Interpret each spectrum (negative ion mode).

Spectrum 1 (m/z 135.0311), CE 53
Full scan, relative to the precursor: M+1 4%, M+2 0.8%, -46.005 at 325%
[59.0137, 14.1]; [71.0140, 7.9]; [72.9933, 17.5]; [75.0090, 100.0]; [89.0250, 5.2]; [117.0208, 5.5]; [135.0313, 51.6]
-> Best ion formula, uncertain: C5H3N4O-. A better scan would help confirm this. Some main peaks are unassigned, so the spectrum may be mixed. Retention 679 s.

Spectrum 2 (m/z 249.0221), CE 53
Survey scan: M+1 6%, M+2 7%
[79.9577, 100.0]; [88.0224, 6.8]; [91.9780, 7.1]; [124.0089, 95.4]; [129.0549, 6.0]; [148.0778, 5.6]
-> Best ion formula, uncertain: C12H9O4S-. A better scan would help confirm this. Confidence 0.86. Retention 666 s.

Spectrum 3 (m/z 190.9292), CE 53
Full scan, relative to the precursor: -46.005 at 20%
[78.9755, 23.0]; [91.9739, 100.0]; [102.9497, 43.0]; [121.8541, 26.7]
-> Likely inorganic or metal-containing ion. Confidence 0.65. Retention 660 s.

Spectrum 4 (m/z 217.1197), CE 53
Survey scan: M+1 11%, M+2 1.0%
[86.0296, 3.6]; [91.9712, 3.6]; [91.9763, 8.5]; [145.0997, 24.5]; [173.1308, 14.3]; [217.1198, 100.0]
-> Ion C9H17N2O4-, likely [M-H]- of C9H18N2O4; structure open. A better scan would help confirm this. Confidence 0.76. Retention 673 s.
Peaks:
- 145.0997 C6H13N2O2- loss of C3H4O2
- 173.1308 C8H17N2O2- loss of CO2
- 217.1198 C9H17N2O4- precursor

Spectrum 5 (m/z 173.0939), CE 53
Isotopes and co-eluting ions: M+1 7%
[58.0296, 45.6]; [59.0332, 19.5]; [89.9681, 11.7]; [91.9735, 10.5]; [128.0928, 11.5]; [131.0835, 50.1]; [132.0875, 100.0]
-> Best ion formula, uncertain: C7H13N2O3-. Some main peaks are unassigned, so the spectrum may be mixed. Retention 682 s.

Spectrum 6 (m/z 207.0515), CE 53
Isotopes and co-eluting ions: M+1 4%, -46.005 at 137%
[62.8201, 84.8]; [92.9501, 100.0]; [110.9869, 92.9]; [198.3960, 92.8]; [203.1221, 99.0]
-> Best ion formula, uncertain: C7H11O7-. A better scan would help confirm this. Some main peaks are unassigned, so the spectrum may be mixed. Retention 669 s.

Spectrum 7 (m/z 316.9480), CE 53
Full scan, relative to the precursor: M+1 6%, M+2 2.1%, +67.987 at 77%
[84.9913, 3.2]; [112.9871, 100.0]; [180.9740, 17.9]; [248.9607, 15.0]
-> Likely salt cluster ion: C5HO6F6Na2-. Confidence 0.95. Retention 688 s.

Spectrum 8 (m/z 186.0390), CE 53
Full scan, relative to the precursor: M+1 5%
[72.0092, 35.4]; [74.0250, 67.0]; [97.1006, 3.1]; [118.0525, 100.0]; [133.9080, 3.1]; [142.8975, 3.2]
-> No confident formula. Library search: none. Retention 676 s.

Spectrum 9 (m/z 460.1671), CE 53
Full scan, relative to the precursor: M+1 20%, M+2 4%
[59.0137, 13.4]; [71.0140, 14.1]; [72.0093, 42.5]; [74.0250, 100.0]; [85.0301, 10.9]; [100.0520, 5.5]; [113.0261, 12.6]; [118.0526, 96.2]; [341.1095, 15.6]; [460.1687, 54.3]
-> No confident formula. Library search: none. Retention 676 s.

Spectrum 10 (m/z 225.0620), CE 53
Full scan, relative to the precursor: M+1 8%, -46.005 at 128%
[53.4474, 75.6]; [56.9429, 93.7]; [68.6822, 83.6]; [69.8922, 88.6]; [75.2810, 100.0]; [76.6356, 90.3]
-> Best ion formula, uncertain: C7H13O8-. Another ion of the same compound would help confirm this. Some main peaks are unassigned, so the spectrum may be mixed. Retention 676 s.

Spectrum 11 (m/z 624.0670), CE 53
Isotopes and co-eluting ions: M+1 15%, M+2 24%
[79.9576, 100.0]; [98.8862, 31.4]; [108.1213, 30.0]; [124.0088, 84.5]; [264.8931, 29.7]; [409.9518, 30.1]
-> Likely inorganic or metal-containing ion. Confidence 0.65. Retention 673 s.

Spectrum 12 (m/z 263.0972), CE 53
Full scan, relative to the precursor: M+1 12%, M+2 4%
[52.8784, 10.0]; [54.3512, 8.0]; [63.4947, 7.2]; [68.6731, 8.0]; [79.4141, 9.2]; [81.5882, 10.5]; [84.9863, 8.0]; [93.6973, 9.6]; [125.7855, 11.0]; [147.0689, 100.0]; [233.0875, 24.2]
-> Ion C12H15N4OS-, likely [M-H]- of C12H16N4OS; structure open. Confidence 0.97. Retention 659 s.
Peaks:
- 84.9863 C2HN2S-
- 147.0689 C7H7N4-
- 233.0875 C11H13N4S- loss of CH2O

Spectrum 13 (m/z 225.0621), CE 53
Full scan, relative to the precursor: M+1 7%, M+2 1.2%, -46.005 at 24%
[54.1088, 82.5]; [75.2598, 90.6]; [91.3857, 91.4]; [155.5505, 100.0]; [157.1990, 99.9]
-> Best ion formula, uncertain: C8H9N4O4-. Another ion of the same compound would help confirm this. Some main peaks are unassigned, so the spectrum may be mixed. Retention 683 s.

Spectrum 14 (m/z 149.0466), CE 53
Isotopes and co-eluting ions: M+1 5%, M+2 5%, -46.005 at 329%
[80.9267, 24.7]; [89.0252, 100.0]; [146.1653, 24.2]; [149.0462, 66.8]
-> Best ion formula, uncertain: C6H5N4O-. Some main peaks are unassigned, so the spectrum may be mixed. Retention 663 s.

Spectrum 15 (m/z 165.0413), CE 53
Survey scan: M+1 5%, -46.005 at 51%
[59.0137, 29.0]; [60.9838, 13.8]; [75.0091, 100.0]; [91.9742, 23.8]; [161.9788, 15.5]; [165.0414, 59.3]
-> Best ion formula, uncertain: C5H9O6-. Confidence 0.81. Retention 666 s.
Peaks:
- 59.0137 C2H3O2-
- 75.0091 C2H3O3- loss of C3H6O3
- 165.0414 C5H9O6- precursor

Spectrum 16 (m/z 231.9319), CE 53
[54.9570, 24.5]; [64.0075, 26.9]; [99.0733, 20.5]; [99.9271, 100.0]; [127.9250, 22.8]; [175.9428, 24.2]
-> Likely inorganic or metal-containing ion. Confidence 0.65. Retention 672 s.

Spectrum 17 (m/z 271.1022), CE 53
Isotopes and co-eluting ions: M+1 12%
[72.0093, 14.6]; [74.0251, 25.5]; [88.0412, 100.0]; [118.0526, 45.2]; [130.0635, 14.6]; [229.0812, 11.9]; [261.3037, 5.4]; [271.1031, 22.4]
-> No confident formula. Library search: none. Retention 682 s.

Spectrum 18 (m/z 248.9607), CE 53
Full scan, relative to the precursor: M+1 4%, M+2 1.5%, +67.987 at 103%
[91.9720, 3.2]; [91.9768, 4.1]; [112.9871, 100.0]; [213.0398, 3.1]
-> Likely inorganic or metal-containing ion. Confidence 0.80. Retention 688 s.

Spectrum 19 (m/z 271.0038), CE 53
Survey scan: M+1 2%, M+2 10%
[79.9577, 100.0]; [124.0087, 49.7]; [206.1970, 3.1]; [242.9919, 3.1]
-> Best ion formula, uncertain: C12H8NaO4S-. Another ion of the same compound would help confirm this. Confidence 0.86. Retention 666 s.

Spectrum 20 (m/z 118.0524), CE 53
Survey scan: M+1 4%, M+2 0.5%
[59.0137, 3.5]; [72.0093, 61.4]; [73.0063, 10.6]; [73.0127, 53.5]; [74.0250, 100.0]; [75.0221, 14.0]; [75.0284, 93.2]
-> No confident formula. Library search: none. Retention 676 s.

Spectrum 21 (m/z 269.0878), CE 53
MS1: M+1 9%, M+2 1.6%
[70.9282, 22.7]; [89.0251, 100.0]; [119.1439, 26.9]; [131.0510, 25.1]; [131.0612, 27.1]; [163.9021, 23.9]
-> Precursor loses C6H12O6 to 89.0251. Candidate ion formulas, none certain: C9H17O9- (score 0.39, explains 43%). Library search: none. Retention 663 s.

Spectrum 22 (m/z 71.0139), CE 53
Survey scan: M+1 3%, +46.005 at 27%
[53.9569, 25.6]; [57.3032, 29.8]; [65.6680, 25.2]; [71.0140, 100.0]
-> Best ion formula, uncertain: C3H3O2-. Another ion of the same compound would help confirm this. Retention 663 s.

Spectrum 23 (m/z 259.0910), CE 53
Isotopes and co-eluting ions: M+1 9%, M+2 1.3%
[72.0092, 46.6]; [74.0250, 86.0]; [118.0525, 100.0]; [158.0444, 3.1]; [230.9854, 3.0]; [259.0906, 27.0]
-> No confident formula. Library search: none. Retention 679 s.

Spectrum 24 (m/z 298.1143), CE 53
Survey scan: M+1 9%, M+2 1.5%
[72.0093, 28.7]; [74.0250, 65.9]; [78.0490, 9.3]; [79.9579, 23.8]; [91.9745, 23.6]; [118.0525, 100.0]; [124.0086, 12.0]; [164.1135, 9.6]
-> Precursor loses C6H12O6 to 118.0525. No confident formula. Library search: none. Retention 676 s.

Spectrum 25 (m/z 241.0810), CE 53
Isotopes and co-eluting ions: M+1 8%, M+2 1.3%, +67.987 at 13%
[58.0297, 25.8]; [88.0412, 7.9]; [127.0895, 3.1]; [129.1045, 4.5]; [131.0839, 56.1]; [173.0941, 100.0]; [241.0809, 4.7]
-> Best ion formula, uncertain: C8H14N2NaO5-. Another ion of the same compound would help confirm this. Confidence 0.61. Retention 685 s.
Peaks:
- 58.0297 C2H4NO-
- 88.0412 C3H6NO2-
- 129.1045 C6H13N2O-
- 173.0941 C7H13N2O3- loss of CHNaO2
- 241.0809 C8H14N2NaO5- precursor

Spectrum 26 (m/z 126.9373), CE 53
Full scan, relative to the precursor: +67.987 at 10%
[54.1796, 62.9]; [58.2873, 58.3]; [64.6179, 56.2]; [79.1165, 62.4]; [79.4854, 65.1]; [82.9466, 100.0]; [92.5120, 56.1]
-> Likely inorganic or metal-containing ion. A better scan would help confirm this. Confidence 0.73. Retention 659 s.

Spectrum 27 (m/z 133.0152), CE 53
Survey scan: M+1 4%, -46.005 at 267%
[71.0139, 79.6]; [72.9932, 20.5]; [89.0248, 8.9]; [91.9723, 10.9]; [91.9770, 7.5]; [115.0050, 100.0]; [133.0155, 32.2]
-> Precursor loses H2O to 115.0050. No confident formula. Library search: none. Retention 670 s.

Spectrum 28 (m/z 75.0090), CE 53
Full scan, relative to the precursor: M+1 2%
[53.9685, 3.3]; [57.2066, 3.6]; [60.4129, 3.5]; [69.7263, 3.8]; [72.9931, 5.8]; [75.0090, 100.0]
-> Ion formula C2H3O3-; adduct and structure open. A better scan would help confirm this. Retention 676 s.

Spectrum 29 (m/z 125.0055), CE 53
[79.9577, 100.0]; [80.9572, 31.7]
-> Likely inorganic or metal-containing ion. Confidence 0.80. The spectrum may be mixed. Retention 670 s.

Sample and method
Organism or sample type: Rattus norvegicus
MS platform: Thermo Q Exactive Orbitrap
Study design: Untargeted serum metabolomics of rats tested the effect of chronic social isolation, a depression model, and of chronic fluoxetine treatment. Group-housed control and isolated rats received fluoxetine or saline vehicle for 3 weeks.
Run details: time: 3 weeks treatment; treatment: fluoxetine; health: chronic social isolation (depression model); dose: 15 mg/kg/day; material: serum
Study: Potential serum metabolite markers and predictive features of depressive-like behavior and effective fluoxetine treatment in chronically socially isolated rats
